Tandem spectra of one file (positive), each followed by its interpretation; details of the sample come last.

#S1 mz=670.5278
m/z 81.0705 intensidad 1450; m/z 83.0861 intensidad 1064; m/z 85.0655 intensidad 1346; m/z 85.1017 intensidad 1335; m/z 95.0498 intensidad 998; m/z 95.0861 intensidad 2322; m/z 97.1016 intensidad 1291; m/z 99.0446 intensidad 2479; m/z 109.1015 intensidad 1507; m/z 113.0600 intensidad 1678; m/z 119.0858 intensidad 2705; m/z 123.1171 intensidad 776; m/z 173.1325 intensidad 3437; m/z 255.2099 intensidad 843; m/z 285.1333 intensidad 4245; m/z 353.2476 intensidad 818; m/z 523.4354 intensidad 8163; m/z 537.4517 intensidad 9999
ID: Best ion formula, uncertain: C38H72NO8+. Retention 7.9 min.
Annotated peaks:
  81.0705 C6H9+
  83.0861 C6H11+
  85.0655 C5H9O+
  85.1017 C6H13+
  95.0498 C6H7O+
  95.0861 C7H11+
  97.1016 C7H13+
  99.0446 C5H7O2+
  109.1015 C8H13+
  113.0600 C6H9O2+
  119.0858 C9H11+
  123.1171 C9H15+
  173.1325 C13H17+
  285.1333 C14H21O6+
  353.2476 C24H33O2+
  523.4354 C32H59O5+
  537.4517 C33H61O5+

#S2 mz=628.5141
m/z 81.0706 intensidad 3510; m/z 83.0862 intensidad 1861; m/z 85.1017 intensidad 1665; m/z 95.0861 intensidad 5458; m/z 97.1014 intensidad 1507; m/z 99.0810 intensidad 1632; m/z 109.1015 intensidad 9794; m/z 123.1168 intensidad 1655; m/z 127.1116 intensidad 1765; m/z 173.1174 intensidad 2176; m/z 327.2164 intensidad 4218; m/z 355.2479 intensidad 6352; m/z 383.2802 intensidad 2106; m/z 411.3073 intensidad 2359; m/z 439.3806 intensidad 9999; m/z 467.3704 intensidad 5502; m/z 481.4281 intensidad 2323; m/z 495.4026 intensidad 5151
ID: Best ion formula, uncertain: C36H70NO7+. Retention 7.9 min.
Annotated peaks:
  81.0706 C6H9+
  83.0862 C6H11+
  85.1017 C6H13+
  95.0861 C7H11+
  97.1014 C7H13+
  99.0810 C6H11O+
  109.1015 C8H13+
  123.1168 C9H15+
  127.1116 C8H15O+
  173.1174 C9H17O3+
  327.2164 C18H31O5+
  355.2479 C20H35O5+
  383.2802 C22H39O5+
  439.3806 C27H51O4+
  481.4281 C30H57O4+

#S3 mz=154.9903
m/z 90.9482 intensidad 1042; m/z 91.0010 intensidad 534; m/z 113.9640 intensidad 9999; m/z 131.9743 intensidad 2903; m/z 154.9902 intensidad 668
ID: Reads as inorganic or metal-containing ion. Confidence 0.80. Retention 8.1 min.

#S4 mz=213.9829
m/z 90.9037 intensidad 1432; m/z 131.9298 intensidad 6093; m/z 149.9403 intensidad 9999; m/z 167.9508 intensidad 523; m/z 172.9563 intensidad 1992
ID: Reads as inorganic or metal-containing ion. Confidence 0.80. Retention 8.1 min.

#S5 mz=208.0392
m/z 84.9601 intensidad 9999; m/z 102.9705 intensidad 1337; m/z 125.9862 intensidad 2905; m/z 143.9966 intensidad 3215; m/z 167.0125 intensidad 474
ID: Likely calcium adduct ion: CaC7H10N3O2+. Confidence 0.80. Retention 8.1 min.

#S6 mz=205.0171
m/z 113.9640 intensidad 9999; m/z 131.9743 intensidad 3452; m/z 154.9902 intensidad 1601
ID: Reads as inorganic or metal-containing ion. Confidence 0.80. Retention 8.1 min.

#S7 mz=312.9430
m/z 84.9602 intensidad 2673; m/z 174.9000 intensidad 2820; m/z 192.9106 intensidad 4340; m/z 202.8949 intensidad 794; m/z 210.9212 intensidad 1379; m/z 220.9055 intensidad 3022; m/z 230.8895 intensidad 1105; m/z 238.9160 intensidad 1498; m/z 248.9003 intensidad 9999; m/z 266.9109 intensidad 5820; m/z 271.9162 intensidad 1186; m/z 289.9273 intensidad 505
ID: Reads as inorganic or metal-containing ion. Confidence 0.80. Retention 8.1 min.

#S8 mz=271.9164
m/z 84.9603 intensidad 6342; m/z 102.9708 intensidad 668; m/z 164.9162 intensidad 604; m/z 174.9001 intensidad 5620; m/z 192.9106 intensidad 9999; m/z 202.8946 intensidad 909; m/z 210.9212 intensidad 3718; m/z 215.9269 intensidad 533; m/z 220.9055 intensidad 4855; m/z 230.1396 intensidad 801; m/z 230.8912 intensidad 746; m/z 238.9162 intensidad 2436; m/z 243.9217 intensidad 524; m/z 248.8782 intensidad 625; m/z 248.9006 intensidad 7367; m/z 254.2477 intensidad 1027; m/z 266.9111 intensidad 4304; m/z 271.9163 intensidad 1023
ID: Reads as inorganic or metal-containing ion. Confidence 0.80. Retention 8.1 min.

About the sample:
Mass spectrometer: Q Exactive
Preparation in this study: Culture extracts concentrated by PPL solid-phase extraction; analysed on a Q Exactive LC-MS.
Sample metadata: run type: pooled QC
Title: Non-targeted metabolomics of diatom culture extracts
Tags: Diatom, Exometabolome, Environmental Metabolomics
